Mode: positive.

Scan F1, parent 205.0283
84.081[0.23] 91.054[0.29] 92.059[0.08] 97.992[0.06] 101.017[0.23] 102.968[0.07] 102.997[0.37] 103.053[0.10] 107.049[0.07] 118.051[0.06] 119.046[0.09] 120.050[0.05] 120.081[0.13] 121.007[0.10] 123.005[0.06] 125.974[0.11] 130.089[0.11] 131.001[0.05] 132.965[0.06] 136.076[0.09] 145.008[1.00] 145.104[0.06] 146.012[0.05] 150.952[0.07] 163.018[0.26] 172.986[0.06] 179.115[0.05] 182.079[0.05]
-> Neutral losses: C2H2O to 163.018, C2H4O2 to 145.008. Fragments with one fitting formula: 118.051 C4H8NO3+. Formula: undetermined. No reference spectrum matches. tR 106 s.

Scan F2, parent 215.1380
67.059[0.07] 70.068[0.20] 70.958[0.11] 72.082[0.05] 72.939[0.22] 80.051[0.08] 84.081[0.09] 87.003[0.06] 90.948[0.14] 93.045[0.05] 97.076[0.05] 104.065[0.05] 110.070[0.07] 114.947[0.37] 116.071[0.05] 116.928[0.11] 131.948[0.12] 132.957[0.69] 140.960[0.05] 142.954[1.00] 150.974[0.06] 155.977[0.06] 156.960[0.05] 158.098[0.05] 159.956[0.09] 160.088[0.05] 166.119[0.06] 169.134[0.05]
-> Ion formula C10H19N2O3+; adduct and structure open. Possibly formed in the source. Much of the strong signal is not assigned to this ion. tR 109 s.

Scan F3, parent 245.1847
69.070[0.10](C5H9+ loss of C7H16N2O3) 70.065[0.04](C4H8N+ loss of C8H17NO3) 74.062[0.02] 84.082[0.05] 85.047[0.02] 86.097[1.00](C5H12N+ loss of C7H13NO3) 87.100[0.10] 92.018[0.02] 92.063[0.03] 98.061[0.03] 101.014[0.05] 110.069[0.02] 120.080[0.04] 124.111[0.06] 125.023[0.02] 132.081[0.03] 132.103[0.07] 141.046[0.02] 143.018[0.06] 145.008[0.25] 154.076[0.04] 156.085[0.02] 159.071[0.03] 163.016[0.09] 164.020[0.02] 175.120[0.03] 181.030[0.03] 206.103[0.02]
-> C12H25N2O3+; most likely C12H24N2O3 as [M+H]+. No structure assigned. Likely class: Carboxylic acids and derivatives. tR 112 s.
Candidates for C12H24N2O3 [M+H]+, with the chance of each: Leucylleucine, CC(C)CC(N)C(=O)NC(CC(C)C)C(=O)O: 0.07 | H-Leu-Ile-OH, CCC(C)C(NC(=O)C(N)CC(C)C)C(=O)O: 0.06 | H-Ile-Leu-OH, CCC(C)C(N)C(=O)NC(CC(C)C)C(=O)O: 0.03 | not listed: 0.84

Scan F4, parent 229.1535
68.050[0.05](C4H6N+ loss of C7H15NO3) 70.066[1.00](C4H8N+ loss of C7H13NO3) 71.072[0.05] 72.073[0.05] 84.080[0.20](C5H10N+ loss of C6H11NO3) 86.096[0.21](C5H12N+ loss of C6H9NO3) 98.066[0.06] 103.060[0.04] 110.070[0.06] 116.070[0.13](C5H10NO2+ loss of C6H11NO) 118.066[0.07](C8H8N+ loss of C3H13NO3) 121.075[0.05](C7H9N2+ loss of C4H12O3) 125.071[0.27](C6H9N2O+ loss of C5H12O2) 129.101[0.06] 143.071[0.33] 144.082[0.09] 146.061[0.07] 154.065[0.09] 156.086[0.06] 157.093[0.10] 158.096[0.49](C11H12N+ loss of H9NO3) 167.074[0.04] 168.082[0.18] 181.096[0.27](C9H13N2O2+ loss of C2H8O) 183.147[0.09] 195.072[0.04] 195.151[0.04] 229.154[0.10](precursor)
-> C11H21N2O3+; most likely C11H20N2O3 as [M+H]+. No structure assigned. Likely class: Carboxylic acids and derivatives. A better scan would help confirm this. tR 113 s.

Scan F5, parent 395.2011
74.061[0.11](C3H8NO+) 85.028[0.08](C4H5O2+) 86.097[0.14](C5H12N+) 98.061[0.23](C5H8NO+) 116.070[0.40](C5H10NO2+) 117.074[0.07] 128.107[1.00](C7H14NO+) 129.111[0.11] 132.101[0.33](C6H14NO2+) 136.076[0.09](C8H10NO+) 150.091[0.07](C9H12NO+) 156.066[0.07] 162.075[0.07] 174.113[0.08](C8H16NO3+) 187.144[0.23](C9H19N2O2+) 197.129[0.08](C10H17N2O2+ loss of C6H14O7) 200.090[0.08](C9H14NO4+ loss of C7H17NO5) 211.143[0.18](C11H19N2O2+ loss of C5H12O7) 215.139[0.09](C10H19N2O3+ loss of C6H12O6) 218.101[0.09](C9H16NO5+ loss of C7H15NO4) 229.153[0.11] 230.137[0.19](C11H20NO4+ loss of C5H11NO5) 233.148[0.51](C10H21N2O4+ loss of C6H10O5) 257.149[0.20](C12H21N2O4+ loss of C4H10O5) 275.158[0.48](C12H23N2O5+ loss of C4H8O4) 295.095[0.07] 311.158[0.20](C15H23N2O5+ loss of CH8O4) 313.111[0.07]
-> Ion formula probably C16H31N2O9+. Another ion of the same compound would help confirm this. tR 114 s.

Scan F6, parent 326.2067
70.066[0.52](C4H8N+) 72.080[0.03] 84.081[0.03] 85.030[0.03] 86.096[0.28](C5H12N+) 98.062[0.05] 116.070[0.33](C5H10NO2+) 120.082[0.05] 126.058[0.03] 136.075[0.07](C8H10NO+ loss of C8H18N2O3) 138.102[0.02] 154.158[0.02] 169.133[0.18](C9H17N2O+ loss of C7H11NO3) 183.149[0.27](C10H19N2O+ loss of C6H9NO3) 184.153[0.07] 185.163[0.07] 185.200[0.03] 197.125[0.03] 209.091[0.04](C10H13N2O3+ loss of C6H15NO) 211.143[0.08](C11H19N2O2+ loss of C5H9NO2) 213.123[1.00](C10H17N2O3+ loss of C6H11NO) 214.127[0.11] 215.130[0.03] 229.153[0.17] 230.159[0.03] 231.175[0.03] 300.201[0.02] 326.210[0.02](precursor)
-> Tentatively Ile-Pro-Pro, CCC(C)C(N)C(=O)N1CCCC1C(=O)N1CCCC1C(=O)O or a related isomer (C16H27N3O4, [M+H]+). Likely class: Polypeptides. tR 114 s.
Candidates for C16H27N3O4 [M+H]+, with the chance of each: Ile-Pro-Pro, CCC(C)C(N)C(=O)N1CCCC1C(=O)N1CCCC1C(=O)O: 0.53 | Leu-Pro-Pro, CC(C)CC(N)C(=O)N1CCCC1C(=O)N1CCCC1C(=O)O: 0.13 | not listed: 0.34

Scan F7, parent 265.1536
69.038[0.01] 70.066[0.03] 72.082[0.19] 77.041[0.01] 84.083[0.01] 86.097[0.01] 94.073[0.01] 103.055[0.03] 110.070[0.01] 112.076[0.03] 114.102[0.01] 116.071[0.02] 120.080[1.00](C8H10N+ loss of C6H11NO3) 121.084[0.07] 145.007[0.13] 158.093[0.02] 163.019[0.06] 166.086[0.07](C9H12NO2+ loss of C5H9NO) 174.127[0.01] 175.118[0.03] 214.105[0.01] 223.154[0.02]
-> [M+H]+ of C14H20N2O3; probably Phenylalanylvaline, CC(C)C(NC(=O)C(N)Cc1ccccc1)C(=O)O or a near isomer. Likely class: Carboxylic acids and derivatives. A better scan would help confirm this. tR 115 s.
Candidates for C14H20N2O3 [M+H]+, with the chance of each: Phenylalanylvaline, CC(C)C(NC(=O)C(N)Cc1ccccc1)C(=O)O: 0.74 | not listed: 0.26

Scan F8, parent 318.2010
72.082[0.15](C4H10N+) 84.082[0.01] 86.097[0.13](C5H12N+) 87.056[0.04](C3H7N2O+) 114.091[0.13](C6H12NO+) 118.086[0.01] 128.107[0.03] 132.101[0.02] 142.088[0.01] 156.078[0.01] 159.112[1.00](C7H15N2O2+ loss of C7H13NO3) 160.116[0.08] 171.149[0.01] 172.151[0.01] 173.127[0.30](C8H17N2O2+ loss of C6H11NO3) 174.132[0.03] 187.108[0.04](C8H15N2O3+ loss of C6H13NO2) 201.122[0.02] 231.171[0.02]
-> Tentatively Ser-Val-Leu, CC(C)CC(NC(=O)C(NC(=O)C(N)CO)C(C)C)C(=O)O or a related isomer (C14H27N3O5, [M+H]+). Likely class: Carboxylic acids and derivatives. tR 123 s.
Candidates for C14H27N3O5 [M+H]+, with the chance of each: Ser-Val-Ile, CCC(C)C(NC(=O)C(NC(=O)C(N)CO)C(C)C)C(=O)O: 0.20 | Ser-Val-Leu, CC(C)CC(NC(=O)C(NC(=O)C(N)CO)C(C)C)C(=O)O: 0.15 | Ser-Leu-Val, CC(C)CC(NC(=O)C(N)CO)C(=O)NC(C(=O)O)C(C)C: 0.07 | not listed: 0.58

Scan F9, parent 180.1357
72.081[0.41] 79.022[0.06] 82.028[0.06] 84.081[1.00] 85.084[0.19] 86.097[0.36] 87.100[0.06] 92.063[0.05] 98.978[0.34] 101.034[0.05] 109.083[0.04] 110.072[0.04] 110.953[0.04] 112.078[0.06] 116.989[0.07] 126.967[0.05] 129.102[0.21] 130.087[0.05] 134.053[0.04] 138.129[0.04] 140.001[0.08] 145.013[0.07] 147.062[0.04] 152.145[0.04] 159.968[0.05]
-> Fragments with one fitting formula: 86.097 C5H12N+, 84.081 C5H10N+, 82.028 C4H4NO+, 72.081 C4H10N+. Often a marker: 86.097 (leucine or isoleucine immonium), 84.081 (lysine or pipecolate immonium); isomers are possible. Formula: undetermined. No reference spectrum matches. tR 127 s.

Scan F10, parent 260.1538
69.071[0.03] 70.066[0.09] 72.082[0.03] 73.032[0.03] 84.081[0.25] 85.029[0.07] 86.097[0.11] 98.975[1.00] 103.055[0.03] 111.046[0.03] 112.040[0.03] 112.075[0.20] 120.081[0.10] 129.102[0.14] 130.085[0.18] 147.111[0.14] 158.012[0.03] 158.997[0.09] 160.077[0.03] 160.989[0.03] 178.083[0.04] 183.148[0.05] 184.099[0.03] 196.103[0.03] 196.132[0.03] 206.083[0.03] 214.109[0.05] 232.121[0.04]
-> Fragments with one fitting formula: 129.102 C6H13N2O+, 86.097 C5H12N+, 84.081 C5H10N+. Often a marker: 84.081 (lysine or pipecolate immonium); isomers are possible. Formula: undetermined. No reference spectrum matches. tR 132 s.

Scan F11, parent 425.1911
70.066[0.12](C4H8N+) 112.076[1.00](C6H10NO+) 116.070[0.11](C5H10NO2+) 120.081[0.06](C8H10N+) 136.075[0.24](C8H10NO+) 142.086[0.09](C7H12NO2+) 162.091[0.12](C10H12NO+) 196.094[0.12] 211.144[0.06](C11H19N2O2+) 214.107[0.19](C10H16NO4+) 215.139[0.06](C10H19N2O3+) 224.089[0.06] 232.117[0.27](C10H18NO5+ loss of C10H11NO3) 233.123[0.07] 243.136[0.10] 244.095[0.05](C14H14NO3+ loss of C6H15NO5) 246.113[0.09](C14H16NO3+ loss of C6H13NO5) 263.139[0.30](C14H19N2O3+ loss of C6H10O5) 264.123[0.23](C14H18NO4+ loss of C6H11NO4) 293.111[0.07] 305.149[0.44](C16H21N2O4+ loss of C4H8O4) 306.152[0.07] 341.150[0.27](C19H21N2O4+ loss of CH8O4) 342.154[0.12] 371.160[0.08](C20H23N2O5+ loss of 3 H2O) 389.170[0.58](C20H25N2O6+ loss of 2 H2O) 390.172[0.16] 407.177[0.10]
-> C20H29N2O8+; most likely C20H28N2O8 as [M+H]+. No structure assigned. tR 142 s.
Candidates for C20H28N2O8 [M+H]+, with the chance of each: O=C(O)C(Cc1ccccc1)NC(=O)C1CCCN1CC1(O)OC(CO)C(O)C1O (in silico): 0.09 | O=C(O)C(Cc1ccccc1)NC(=O)C1CCCN1CC(=O)C(O)C(O)C(O)CO (in silico): 0.06 | not listed: 0.85

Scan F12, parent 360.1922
70.066[0.69] 72.082[0.08] 86.096[0.38](C5H12N+) 98.060[0.11](C5H8NO+) 104.052[0.08] 116.069[0.54](C5H10NO2+) 120.081[0.82](C8H10N+) 126.056[0.06] 129.066[0.08](C5H9N2O2+) 153.102[0.27](C8H13N2O+) 158.098[0.14] 170.117[0.06](C9H16NO2+ loss of C10H10N2O2) 183.113[0.09](C9H15N2O2+ loss of C10H11NO2) 183.149[0.09](C10H19N2O+ loss of C9H7NO3) 185.106[0.07] 195.111[0.06] 197.128[0.14](C10H17N2O2+ loss of C9H9NO2) 201.109[0.18] 213.121[0.27] 215.138[0.21](C10H19N2O3+ loss of C9H7NO) 217.132[1.00](C13H17N2O+ loss of C6H9NO3) 218.137[0.17] 229.154[0.35](C11H21N2O3+ loss of C8H5NO) 245.127[0.14](C14H17N2O2+ loss of C5H9NO2) 253.083[0.06] 263.138[0.51](C14H19N2O3+ loss of C5H7NO) 264.141[0.14] 360.194[0.11](precursor)
-> Ion formula probably C19H26N3O4+. tR 143 s.
Candidates for C19H25N3O4 [M+H]+, with the chance of each: Pro-Phe-Pro, O=C(NC(Cc1ccccc1)C(=O)N1CCCC1C(=O)O)C1CCCN1: 0.48 | Phe-Pro-Pro, NC(Cc1ccccc1)C(=O)N1CCCC1C(=O)N1CCCC1C(=O)O: 0.05 | not listed: 0.47

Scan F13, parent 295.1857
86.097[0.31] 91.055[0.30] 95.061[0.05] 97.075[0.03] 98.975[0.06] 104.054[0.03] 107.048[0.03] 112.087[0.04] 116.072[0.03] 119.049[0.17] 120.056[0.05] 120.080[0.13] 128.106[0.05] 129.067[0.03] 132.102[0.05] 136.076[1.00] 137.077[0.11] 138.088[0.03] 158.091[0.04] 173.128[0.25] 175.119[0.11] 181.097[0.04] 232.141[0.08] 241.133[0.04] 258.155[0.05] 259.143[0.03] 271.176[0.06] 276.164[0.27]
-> Fragments with one fitting formula: 136.076 C8H10NO+, 86.097 C5H12N+. Often a marker: 136.076 (tyrosine immonium), 86.097 (leucine or isoleucine immonium); isomers are possible. Candidate ion formulas, none certain: C12H27N2O6+, score 0.10. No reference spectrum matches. tR 143 s.

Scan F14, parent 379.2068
72.082[0.12] 85.028[0.03] 86.097[0.04] 110.071[0.11] 112.073[0.03] 114.091[1.00](C6H12NO+) 115.094[0.07] 118.086[0.02] 136.077[0.04] 150.092[0.09] 160.096[0.03] 166.063[0.03] 171.146[0.03] 178.134[0.03] 196.098[0.03] 198.112[0.08](C10H16NO3+ loss of C6H15NO5) 213.158[0.07](C11H21N2O2+ loss of C5H10O6) 215.135[0.03] 216.122[0.21](C10H18NO4+ loss of C6H13NO4) 217.128[0.04] 217.154[0.19](C10H21N2O3+ loss of C6H10O5) 223.153[0.04](C10H23O5+ loss of C6H8N2O3) 234.130[0.05] 249.160[0.02] 251.151[0.03] 259.164[0.53](C12H23N2O4+ loss of C4H8O4) 269.160[0.04] 295.166[0.20](C15H23N2O4+ loss of CH8O4)
-> C16H31N2O8+; most likely C16H30N2O8 as [M+H]+. No structure assigned. tR 145 s.

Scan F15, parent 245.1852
67.051[0.04] 84.045[0.14](C4H6NO+ loss of C8H19NO2) 84.083[0.08] 86.097[1.00](C5H12N+ loss of C7H13NO3) 87.100[0.12] 98.060[0.06](C5H8NO+ loss of C7H17NO2) 99.042[0.05] 101.007[0.09] 102.996[0.04] 103.054[0.08](C8H7+ loss of C4H18N2O3) 120.080[0.11](C8H10N+ loss of C4H15NO3) 132.099[0.07] 140.062[0.05] 144.082[0.16] 145.007[0.38] 150.048[0.04] 154.074[0.21] 158.097[0.07] 159.093[0.05] 160.038[0.05] 163.018[0.16] 167.071[0.04] 168.079[0.07] 170.096[0.08] 172.113[0.04] 182.097[0.20] 194.131[0.07] 231.129[0.07]
-> C12H25N2O3+; most likely C12H24N2O3 as [M+H]+. No structure assigned. Likely class: Carboxylic acids and derivatives. tR 146 s.
Candidates for C12H24N2O3 [M+H]+, with the chance of each: Leucylleucine, CC(C)CC(N)C(=O)NC(CC(C)C)C(=O)O: 0.11 | H-Leu-Ile-OH, CCC(C)C(NC(=O)C(N)CC(C)C)C(=O)O: 0.06 | not listed: 0.83

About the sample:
MS platform: impact
Run details: medium: Cordwell artificial sputum medium; run type: medium control; time: 72 h; setting: static 24-well plate, 37 C
Title: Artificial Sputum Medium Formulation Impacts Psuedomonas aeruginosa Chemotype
